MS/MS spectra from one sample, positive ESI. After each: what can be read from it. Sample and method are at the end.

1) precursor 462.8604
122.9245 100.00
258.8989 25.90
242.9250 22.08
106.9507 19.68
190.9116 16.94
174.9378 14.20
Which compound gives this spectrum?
Likely inorganic or metal-containing ion. Confidence 0.80. It comes off at 1.8 min.

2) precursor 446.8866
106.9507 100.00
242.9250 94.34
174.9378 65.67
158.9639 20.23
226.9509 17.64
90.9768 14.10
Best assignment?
Likely inorganic or metal-containing ion. Confidence 0.80. It comes off at 1.8 min.

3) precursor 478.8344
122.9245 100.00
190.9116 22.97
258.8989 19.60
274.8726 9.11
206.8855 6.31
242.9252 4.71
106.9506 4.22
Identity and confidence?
Likely inorganic or metal-containing ion. Confidence 0.80. It comes off at 1.8 min.

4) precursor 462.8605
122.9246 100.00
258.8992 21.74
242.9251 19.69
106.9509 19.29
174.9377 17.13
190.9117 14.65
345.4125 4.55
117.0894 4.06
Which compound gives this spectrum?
Likely inorganic or metal-containing ion. Confidence 0.80. It comes off at 1.8 min.

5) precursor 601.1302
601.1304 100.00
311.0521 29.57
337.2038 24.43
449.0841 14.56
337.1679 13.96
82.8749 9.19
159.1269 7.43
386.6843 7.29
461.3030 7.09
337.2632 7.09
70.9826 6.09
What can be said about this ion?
The ion is C30H26NaO12+. A better scan would help confirm this. It comes off at 2.2 min.

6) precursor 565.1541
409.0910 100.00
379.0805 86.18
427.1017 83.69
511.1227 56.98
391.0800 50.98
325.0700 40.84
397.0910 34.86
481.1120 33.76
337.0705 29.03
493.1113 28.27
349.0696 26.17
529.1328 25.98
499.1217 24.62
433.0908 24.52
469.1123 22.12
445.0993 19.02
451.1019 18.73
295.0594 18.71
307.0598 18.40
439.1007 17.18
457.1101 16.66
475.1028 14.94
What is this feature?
Mass differences fit 2 H2O to 529.1328, 3 H2O to 511.1227. Assigned ions: 511.1227 C26H23O11+, 481.1120 C25H21O10+, 427.1017 C22H19O9+, 397.0910 C21H17O8+, 337.0705 C19H13O6+, 325.0700 C18H13O6+. The ion is C26H29O14+. Class: Flavonoids. Confidence 1.00. It comes off at 3.9 min.

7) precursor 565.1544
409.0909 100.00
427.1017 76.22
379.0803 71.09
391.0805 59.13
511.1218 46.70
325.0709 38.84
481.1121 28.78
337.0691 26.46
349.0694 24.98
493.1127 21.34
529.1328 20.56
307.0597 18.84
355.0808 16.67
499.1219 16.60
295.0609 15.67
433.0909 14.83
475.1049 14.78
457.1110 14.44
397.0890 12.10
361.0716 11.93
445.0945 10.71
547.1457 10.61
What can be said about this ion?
Mass differences fit H2O to 547.1457, 2 H2O to 529.1328, 3 H2O to 511.1218. Fragments: 511.1218 C26H23O11+, 481.1121 C25H21O10+, 427.1017 C22H19O9+, 325.0709 C18H13O6+. The ion is C26H29O14+. Class: Flavonoids. Confidence 1.00. It comes off at 4.0 min.

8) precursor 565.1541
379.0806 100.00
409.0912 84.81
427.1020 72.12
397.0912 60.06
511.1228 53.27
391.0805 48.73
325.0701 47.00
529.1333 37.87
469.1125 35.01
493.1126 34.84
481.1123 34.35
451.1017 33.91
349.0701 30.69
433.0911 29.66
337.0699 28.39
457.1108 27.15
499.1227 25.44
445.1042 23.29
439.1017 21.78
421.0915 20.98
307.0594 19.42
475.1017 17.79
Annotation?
Mass differences fit 2 H2O to 529.1333, 3 H2O to 511.1228. Fragments: 529.1333 C26H25O12+, 511.1228 C26H23O11+, 469.1125 C24H21O10+, 427.1020 C22H19O9+, 397.0912 C21H17O8+, 325.0701 C18H13O6+. The ion is C26H29O14+. Class: Flavonoids. Confidence 1.00. It comes off at 4.0 min.

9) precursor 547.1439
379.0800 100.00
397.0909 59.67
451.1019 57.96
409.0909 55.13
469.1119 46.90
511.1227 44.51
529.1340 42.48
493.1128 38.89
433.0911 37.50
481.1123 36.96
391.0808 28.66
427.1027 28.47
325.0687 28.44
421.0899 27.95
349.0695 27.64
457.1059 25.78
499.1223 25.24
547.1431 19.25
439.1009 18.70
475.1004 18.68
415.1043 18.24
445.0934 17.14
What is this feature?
Mass differences fit H2O to 529.1340, 2 H2O to 511.1227, 3 H2O to 493.1128. Assigned ions: 451.1019 C24H19O9+, 409.0909 C22H17O8+, 397.0909 C21H17O8+, 379.0800 C21H15O7+. [M+H-H2O]+ of C26H28O14; probably Isoschaftoside, O=c1cc(-c2ccc(O)cc2)oc2c(C3OC(CO)C(O)C(O)C3O)c(O)c(C3OCC(O)C(O)C3O)c(O)c12 or a near isomer. Confidence 0.85. It comes off at 4.0 min.
Candidates for C26H28O14 [M+H-H2O]+, with the chance of each: Schaftoside, O=c1cc(-c2ccc(O)cc2)oc2c(C3OCC(O)C(O)C3O)c(O)c(C3OC(CO)C(O)C(O)C3O)c(O)c12 (30%) | Isoschaftoside, O=c1cc(-c2ccc(O)cc2)oc2c(C3OC(CO)C(O)C(O)C3O)c(O)c(C3OCC(O)C(O)C3O)c(O)c12 (23%) | Apigenin 6-C-glucoside 8-C-arabinoside, O=c1cc(-c2ccc(O)cc2)oc2c(C3OC(CO)C(O)C3O)c(O)c(C3OC(CO)C(O)C(O)C3O)c(O)c12 (8%) | O=c1cc(-c2ccc(O)cc2)oc2c(C3OC(CO)C(O)C(O)C3O)c(O)c(C3OC(CO)C(O)C3O)c(O)c12 (3%) | not listed (36%)

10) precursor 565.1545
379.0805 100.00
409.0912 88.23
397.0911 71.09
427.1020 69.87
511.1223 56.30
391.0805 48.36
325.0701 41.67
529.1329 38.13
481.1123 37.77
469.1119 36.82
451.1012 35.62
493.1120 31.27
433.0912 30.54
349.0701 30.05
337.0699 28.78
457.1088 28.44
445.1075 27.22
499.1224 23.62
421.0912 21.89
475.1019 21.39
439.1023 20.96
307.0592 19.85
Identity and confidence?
Mass differences fit 2 H2O to 529.1329, 3 H2O to 511.1223. Peaks explained: 427.1020 C22H19O9+, 397.0911 C21H17O8+. The ion is C26H29O14+. Confidence 1.00. It comes off at 4.0 min.

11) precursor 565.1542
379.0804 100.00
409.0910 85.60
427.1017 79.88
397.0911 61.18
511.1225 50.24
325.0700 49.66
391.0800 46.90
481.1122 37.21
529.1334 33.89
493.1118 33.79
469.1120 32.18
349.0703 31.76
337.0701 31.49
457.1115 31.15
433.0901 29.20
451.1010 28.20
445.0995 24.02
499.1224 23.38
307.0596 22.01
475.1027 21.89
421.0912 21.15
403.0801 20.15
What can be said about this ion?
Mass differences fit 2 H2O to 529.1334, 3 H2O to 511.1225. Fragments: 427.1017 C22H19O9+, 397.0911 C21H17O8+. The ion is C26H29O14+. Confidence 1.00. It comes off at 4.1 min.

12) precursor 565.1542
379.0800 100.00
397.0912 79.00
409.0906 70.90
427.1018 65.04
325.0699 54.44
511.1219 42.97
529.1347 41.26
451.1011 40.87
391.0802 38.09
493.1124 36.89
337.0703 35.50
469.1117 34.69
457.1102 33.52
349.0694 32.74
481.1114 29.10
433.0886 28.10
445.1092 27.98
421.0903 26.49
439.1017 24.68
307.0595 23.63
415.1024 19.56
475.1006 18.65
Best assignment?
Mass differences fit 2 H2O to 529.1347, 3 H2O to 511.1219. Main product ions: 427.1018 C22H19O9+, 397.0912 C21H17O8+, 325.0699 C18H13O6+. The ion is C26H29O14+. Confidence 1.00. It comes off at 4.1 min.

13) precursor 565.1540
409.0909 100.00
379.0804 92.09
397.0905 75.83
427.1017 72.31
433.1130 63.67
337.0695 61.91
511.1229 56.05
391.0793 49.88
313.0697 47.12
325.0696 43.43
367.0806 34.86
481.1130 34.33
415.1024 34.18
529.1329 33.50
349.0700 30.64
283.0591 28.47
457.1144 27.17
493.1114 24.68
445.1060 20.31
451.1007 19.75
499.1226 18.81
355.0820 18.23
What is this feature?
Mass differences fit 2 H2O to 529.1329, 3 H2O to 511.1229, C5H8O4 to 433.1130. Fragment formulas: 433.1130 C21H21O10+, 427.1017 C22H19O9+, 397.0905 C21H17O8+. The ion is C26H29O14+. Class: Flavonoids. Confidence 1.00. It comes off at 4.1 min.

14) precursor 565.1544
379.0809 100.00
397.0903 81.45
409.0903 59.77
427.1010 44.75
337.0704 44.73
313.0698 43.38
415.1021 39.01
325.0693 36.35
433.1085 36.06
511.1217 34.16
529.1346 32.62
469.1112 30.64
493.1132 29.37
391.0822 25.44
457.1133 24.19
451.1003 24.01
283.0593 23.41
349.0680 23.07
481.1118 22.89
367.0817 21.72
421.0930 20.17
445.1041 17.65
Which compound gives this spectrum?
Mass differences fit 2 H2O to 529.1346, 3 H2O to 511.1217. Main product ions: 427.1010 C22H19O9+, 397.0903 C21H17O8+, 337.0704 C19H13O6+, 313.0698 C17H13O6+. The ion is C26H29O14+. Class: Flavonoids. Confidence 1.00. It comes off at 4.2 min.

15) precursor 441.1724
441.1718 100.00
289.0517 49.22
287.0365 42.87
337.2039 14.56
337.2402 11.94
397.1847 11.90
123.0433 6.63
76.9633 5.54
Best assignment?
The ion is C19H30NaO10+. A better scan would help confirm this. It comes off at 4.6 min.

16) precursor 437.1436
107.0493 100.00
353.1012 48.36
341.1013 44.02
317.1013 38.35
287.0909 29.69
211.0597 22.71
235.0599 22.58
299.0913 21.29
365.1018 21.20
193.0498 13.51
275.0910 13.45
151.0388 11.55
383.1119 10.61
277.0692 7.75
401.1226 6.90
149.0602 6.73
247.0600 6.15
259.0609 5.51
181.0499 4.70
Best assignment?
Mass differences fit 3 H2O to 383.1119, C6H10O5 to 275.0910. Fragment formulas: 353.1012 C20H17O6+, 341.1013 C19H17O6+, 317.1013 C17H17O6+, 287.0909 C16H15O5+, 211.0597 C10H11O5+, 107.0493 C7H7O+. [M+H]+ of C21H24O10; probably Nothofagin, O=C(CCc1ccc(O)cc1)c1c(O)cc(O)c(C2OC(CO)C(O)C(O)C2O)c1O or a near isomer. Class: Linear 1,3-diarylpropanoids. Confidence 0.74. It comes off at 4.7 min.
Candidates for C21H24O10 [M+H]+, with the chance of each: Nothofagin, O=C(CCc1ccc(O)cc1)c1c(O)cc(O)c(C2OC(CO)C(O)C(O)C2O)c1O (47%) | Phloridzin, O=C(CCc1ccc(O)cc1)c1c(O)cc(O)cc1OC1OC(CO)C(O)C(O)C1O (3%) | not listed (50%)

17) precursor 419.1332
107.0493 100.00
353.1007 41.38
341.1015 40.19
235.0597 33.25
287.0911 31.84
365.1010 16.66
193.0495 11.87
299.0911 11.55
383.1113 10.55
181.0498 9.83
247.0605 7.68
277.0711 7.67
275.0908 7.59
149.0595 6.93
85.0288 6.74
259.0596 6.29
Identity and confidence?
Mass differences fit 2 H2O to 383.1113, 3 H2O to 365.1010, C5H8O4 to 287.0911. Peaks explained: 353.1007 C20H17O6+, 107.0493 C7H7O+. [M+H-H2O]+ of C21H24O10; probably Nothofagin, O=C(CCc1ccc(O)cc1)c1c(O)cc(O)c(C2OC(CO)C(O)C(O)C2O)c1O or a near isomer. Confidence 0.82. It comes off at 4.7 min.
Candidates for C21H24O10 [M+H-H2O]+, with the chance of each: Nothofagin, O=C(CCc1ccc(O)cc1)c1c(O)cc(O)c(C2OC(CO)C(O)C(O)C2O)c1O (36%) | Phloridzin, O=C(CCc1ccc(O)cc1)c1c(O)cc(O)cc1OC1OC(CO)C(O)C(O)C1O (4%) | not listed (60%)

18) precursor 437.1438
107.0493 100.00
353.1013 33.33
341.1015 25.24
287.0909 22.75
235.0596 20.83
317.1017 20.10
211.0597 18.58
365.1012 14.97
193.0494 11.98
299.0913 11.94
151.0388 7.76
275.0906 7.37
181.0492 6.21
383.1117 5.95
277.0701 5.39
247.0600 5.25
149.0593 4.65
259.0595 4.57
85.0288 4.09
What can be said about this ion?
Fragment formulas: 353.1013 C20H17O6+, 107.0493 C7H7O+. [M+H]+ of C21H24O10; probably Nothofagin, O=C(CCc1ccc(O)cc1)c1c(O)cc(O)c(C2OC(CO)C(O)C(O)C2O)c1O or a near isomer. Class: Linear 1,3-diarylpropanoids. Confidence 0.74. It comes off at 4.7 min.
Candidates for C21H24O10 [M+H]+, with the chance of each: Nothofagin, O=C(CCc1ccc(O)cc1)c1c(O)cc(O)c(C2OC(CO)C(O)C(O)C2O)c1O (47%) | Phloridzin, O=C(CCc1ccc(O)cc1)c1c(O)cc(O)cc1OC1OC(CO)C(O)C(O)C1O (3%) | not listed (50%)

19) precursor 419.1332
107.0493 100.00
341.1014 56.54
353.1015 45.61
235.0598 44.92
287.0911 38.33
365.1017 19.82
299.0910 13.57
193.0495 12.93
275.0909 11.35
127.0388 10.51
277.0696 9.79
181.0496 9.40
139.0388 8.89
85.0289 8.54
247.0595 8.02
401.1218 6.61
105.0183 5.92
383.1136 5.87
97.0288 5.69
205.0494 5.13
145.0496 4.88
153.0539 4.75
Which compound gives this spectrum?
Mass differences fit 3 H2O to 365.1017, C5H8O4 to 287.0911. [M+H-H2O]+ of C21H24O10; probably Nothofagin, O=C(CCc1ccc(O)cc1)c1c(O)cc(O)c(C2OC(CO)C(O)C(O)C2O)c1O or a near isomer. Confidence 0.81. It comes off at 4.7 min.
Candidates for C21H24O10 [M+H-H2O]+, with the chance of each: Nothofagin, O=C(CCc1ccc(O)cc1)c1c(O)cc(O)c(C2OC(CO)C(O)C(O)C2O)c1O (35%) | Phloridzin, O=C(CCc1ccc(O)cc1)c1c(O)cc(O)cc1OC1OC(CO)C(O)C(O)C1O (4%) | not listed (61%)

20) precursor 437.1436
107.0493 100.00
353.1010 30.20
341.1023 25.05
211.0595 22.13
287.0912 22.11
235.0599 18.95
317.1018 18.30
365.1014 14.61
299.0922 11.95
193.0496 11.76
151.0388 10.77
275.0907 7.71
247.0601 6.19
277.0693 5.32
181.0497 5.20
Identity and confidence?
Main product ions: 353.1010 C20H17O6+, 341.1023 C19H17O6+, 211.0595 C10H11O5+, 107.0493 C7H7O+. [M+H]+ of C21H24O10; probably Nothofagin, O=C(CCc1ccc(O)cc1)c1c(O)cc(O)c(C2OC(CO)C(O)C(O)C2O)c1O or a near isomer. Confidence 0.74. It comes off at 4.7 min.
Candidates for C21H24O10 [M+H]+, with the chance of each: Nothofagin, O=C(CCc1ccc(O)cc1)c1c(O)cc(O)c(C2OC(CO)C(O)C(O)C2O)c1O (47%) | Phloridzin, O=C(CCc1ccc(O)cc1)c1c(O)cc(O)cc1OC1OC(CO)C(O)C(O)C1O (3%) | not listed (50%)

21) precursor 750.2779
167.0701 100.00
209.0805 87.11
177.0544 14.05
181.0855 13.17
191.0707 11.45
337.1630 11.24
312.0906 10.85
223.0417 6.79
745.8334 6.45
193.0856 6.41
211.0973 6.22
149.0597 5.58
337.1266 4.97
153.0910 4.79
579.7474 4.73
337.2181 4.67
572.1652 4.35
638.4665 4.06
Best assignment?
Ion formula probably C32H48NO19+. A better scan would help confirm this. Confidence 0.66. It comes off at 4.9 min.

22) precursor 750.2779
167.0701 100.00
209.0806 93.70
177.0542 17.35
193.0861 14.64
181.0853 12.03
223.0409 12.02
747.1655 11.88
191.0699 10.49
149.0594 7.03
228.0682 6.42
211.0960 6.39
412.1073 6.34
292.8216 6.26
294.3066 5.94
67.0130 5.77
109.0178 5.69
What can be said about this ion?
Ion formula probably C32H48NO19+. A better scan would help confirm this. Confidence 0.51. It comes off at 4.9 min.

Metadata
Species: Cola nitida
MS platform: Orbitrap Fusion
Sample metadata: material: stem; setting: botanical garden, adult live plants
Title: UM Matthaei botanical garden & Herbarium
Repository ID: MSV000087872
